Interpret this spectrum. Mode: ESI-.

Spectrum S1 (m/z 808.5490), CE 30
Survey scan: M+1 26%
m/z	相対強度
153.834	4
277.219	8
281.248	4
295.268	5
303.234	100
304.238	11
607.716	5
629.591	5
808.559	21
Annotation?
C45H79NO9P-; most likely C45H80NO9P as [M-H]-. No structure assigned. Likely class: Glycerophospholipids. Retention time: 722 s.
Peak assignments: 281.248: C18H33O2-; 303.234: C20H31O2-; 808.559: C45H79NO9P- precursor
Candidates for C45H80NO9P [M-H]-, with the chance of each: CCC=CCC=CCC=CCC=CCCCCCCC(=O)OC(COC(C)=O)COP(=O)(O)OCCNC(=O)CCCCCCCCCCCCCCCCC 0.05; CCC=CCC=CCC=CCC=CCCCCCCC(=O)OCC(COP(=O)(O)OCCNC(=O)CCCCCCCCCCCCCCCCC)OC(C)=O 0.05; none of these 0.90

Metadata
Organism or sample type: Caenorhabditis elegans
MS platform: Thermo Orbitrap ID-X Tribrid
Medium: NGM plates with OP50, 51 mM NaCl
Genotype: osm-8(dr170) mutant
Time: day 1 adult
Material: whole worms (day 1 adults)
Method: negative mode lipidomics, C18
Sample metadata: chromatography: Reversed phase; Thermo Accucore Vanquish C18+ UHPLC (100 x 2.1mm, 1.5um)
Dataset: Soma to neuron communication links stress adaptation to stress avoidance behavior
